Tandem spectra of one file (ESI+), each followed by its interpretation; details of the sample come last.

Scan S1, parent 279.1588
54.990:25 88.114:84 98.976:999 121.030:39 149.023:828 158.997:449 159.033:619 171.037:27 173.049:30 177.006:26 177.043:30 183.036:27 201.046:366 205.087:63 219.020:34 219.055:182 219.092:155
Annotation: Tentative composition C16H23O4+. Possibly formed in the source. Some main peaks are unassigned, so the spectrum may be mixed. Observed at 503 s.

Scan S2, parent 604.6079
88.113:14[C5H14N+] 236.236:10 252.267:29[C17H34N+] 264.269:338[C18H34N+] 282.273:53 292.299:10 340.360:15[C22H46NO+] 399.241:11 531.487:24 551.304:8 574.609:26 586.563:8 586.593:65[C40H76NO+ (loss of H2O)] 602.701:11 604.601:999[C40H78NO2+ (precursor)]
Annotation: A weak lead: Cer 40:1;O2, C40H79NO3, [M+H-H2O]+. (p = 0.56). Observed at 509 s.

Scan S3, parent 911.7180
59.063:57 184.075:7[C12H10NO+] 646.507:6 725.519:7[C40H74N2O7P+ (loss of C12H26O)] 726.556:150[C42H79O7P+•] 753.586:16 754.530:23 754.561:10 754.589:16[C44H83O7P+•] 764.470:9 782.566:14[C44H81NO8P+ (loss of C8H19N)] 783.620:15[C45H86NO7P+•] 810.595:95[C46H85NO8P+ (loss of C6H15N)] 810.644:14[C47H89NO7P+ (loss of C5H11NO)] 816.343:14 816.374:11 818.500:7 818.531:18 826.567:29 829.564:19 832.538:10 834.548:10 850.521:11 851.510:24 864.603:6 885.676:9 894.702:11[C52H97NO8P+ (loss of NH3)] 911.725:999[C52H100N2O8P+ (precursor)]
Annotation: A weak lead: PC 44:4, C52H96NO8P, [M+NH4]+. (p = 0.56). Observed at 538 s.

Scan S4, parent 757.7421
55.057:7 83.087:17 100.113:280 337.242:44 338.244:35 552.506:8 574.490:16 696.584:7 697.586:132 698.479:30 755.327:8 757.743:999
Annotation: Low-mass fragments fit 100.113 C6H14N+, 83.087 C6H11+. No formula scored well. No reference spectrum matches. Observed at 553 s.

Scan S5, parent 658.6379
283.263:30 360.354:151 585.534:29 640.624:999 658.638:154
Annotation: Reads as inorganic or metal-containing ion. This scan alone may not settle the call. (p = 0.66). Observed at 547 s.

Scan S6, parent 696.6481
74.098:47[C4H12N+] 100.112:137[C6H14N+] 264.264:26 311.301:77 511.230:39 567.316:34 579.523:82 579.552:28 580.542:57 581.540:913 604.602:30 605.588:36 605.612:121 623.358:37 623.624:27 636.482:43 670.607:80 679.435:80 679.521:33 696.646:999[C43H86NO5+ (precursor)]
Annotation: Tentative composition C43H86NO5+. (p = 0.77). Observed at 504 s.

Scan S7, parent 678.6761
360.352:34 361.353:89 362.360:109 363.362:47 641.631:50 642.631:57 643.636:999[C44H83O2+ (loss of H2O + NH3)] 661.637:33 678.677:139[C44H88NO3+ (precursor)]
Annotation: Tentative composition C44H88NO3+. (p = 0.65). Observed at 550 s.

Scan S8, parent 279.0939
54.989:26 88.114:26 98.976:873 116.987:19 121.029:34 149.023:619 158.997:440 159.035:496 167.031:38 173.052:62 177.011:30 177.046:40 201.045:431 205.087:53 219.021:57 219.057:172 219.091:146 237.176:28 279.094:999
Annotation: Composition C18H16OP+; not identified further. Some main peaks are unassigned, so the spectrum may be mixed. Observed at 490 s.

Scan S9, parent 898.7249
184.074:19 293.227:15[C22H29+] 311.237:19[C22H31O+] 385.274:53[C25H37O3+] 479.426:17[C34H55O+] 553.461:280[C37H61O3+] 791.551:8 811.602:25 863.690:77[C59H91O4+ (loss of H2O + NH3)] 881.700:178[C59H93O5+ (loss of NH3)] 898.726:999[C59H96NO5+ (precursor)]
Annotation: Tentative composition C59H96NO5+. Observed at 558 s.

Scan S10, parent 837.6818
184.073:5 652.533:50 654.613:118 696.508:7 778.605:236[C44H86NNaO6P+ (loss of C3H9N)] 834.996:7 837.679:999[C47H95N2NaO6P+ (precursor)]
Annotation: Probably SM 42:1;O2, C47H95N2O6P, as [M+Na]+. (p = 0.76). Observed at 512 s.

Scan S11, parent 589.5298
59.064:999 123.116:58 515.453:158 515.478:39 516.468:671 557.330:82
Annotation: Tentative composition C37H69N2O3+. This ion alone may not settle the call. Observed at 491 s.

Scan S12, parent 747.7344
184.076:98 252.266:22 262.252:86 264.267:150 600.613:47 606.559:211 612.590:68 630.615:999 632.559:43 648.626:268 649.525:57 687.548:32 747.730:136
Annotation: Tentative formulas, best first: C48H95N2O3+ (score 0.35, explains 60%). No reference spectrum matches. Observed at 510 s.

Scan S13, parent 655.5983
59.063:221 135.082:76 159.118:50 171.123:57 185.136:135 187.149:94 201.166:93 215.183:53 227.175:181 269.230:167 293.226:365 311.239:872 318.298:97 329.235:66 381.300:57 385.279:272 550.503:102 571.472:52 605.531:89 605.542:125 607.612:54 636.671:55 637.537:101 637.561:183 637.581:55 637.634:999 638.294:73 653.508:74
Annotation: Tentative composition C42H80NaO3+. This ion alone may not settle the call. Observed at 504 s.

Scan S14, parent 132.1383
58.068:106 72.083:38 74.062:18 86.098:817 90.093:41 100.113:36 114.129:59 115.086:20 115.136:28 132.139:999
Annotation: Composition C7H18NO+; not identified further. This scan alone may not settle the call. Observed at 511 s.

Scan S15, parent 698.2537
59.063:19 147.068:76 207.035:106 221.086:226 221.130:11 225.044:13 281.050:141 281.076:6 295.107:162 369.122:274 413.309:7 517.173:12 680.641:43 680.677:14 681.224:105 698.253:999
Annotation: Reads as siloxane background ion. (p = 0.95). Observed at 519 s.

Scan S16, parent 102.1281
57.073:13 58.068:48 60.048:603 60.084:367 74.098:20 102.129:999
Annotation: Tentative composition C6H16N+. Observed at 506 s.

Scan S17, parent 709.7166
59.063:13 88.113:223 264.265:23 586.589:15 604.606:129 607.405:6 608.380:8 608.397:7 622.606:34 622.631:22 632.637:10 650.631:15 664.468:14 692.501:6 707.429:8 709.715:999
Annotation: Low-mass fragments fit 88.113 C5H14N+. Tentative formulas, best first: C45H93N2O3+ (score 0.13, explains 44%). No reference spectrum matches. Observed at 507 s.

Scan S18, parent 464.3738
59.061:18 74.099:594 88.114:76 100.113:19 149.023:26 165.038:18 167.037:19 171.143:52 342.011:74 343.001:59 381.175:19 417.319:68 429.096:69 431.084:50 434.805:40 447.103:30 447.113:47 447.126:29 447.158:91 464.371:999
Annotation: Tentative composition C28H50NO4+. This scan alone may not settle the call. Observed at 498 s.

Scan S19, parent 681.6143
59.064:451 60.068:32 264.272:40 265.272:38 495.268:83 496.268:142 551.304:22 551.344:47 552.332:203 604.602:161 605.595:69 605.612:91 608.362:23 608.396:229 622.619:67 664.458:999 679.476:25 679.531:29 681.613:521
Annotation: Tentative composition C41H81N2O5+. This ion alone may not settle the call. Observed at 507 s.

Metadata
Organism: Mus musculus
Study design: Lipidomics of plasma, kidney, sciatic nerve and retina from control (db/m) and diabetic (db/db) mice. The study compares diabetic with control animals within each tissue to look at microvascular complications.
Material: retina
Genotype: db/m
Health: control
Enos background: +/+
Study: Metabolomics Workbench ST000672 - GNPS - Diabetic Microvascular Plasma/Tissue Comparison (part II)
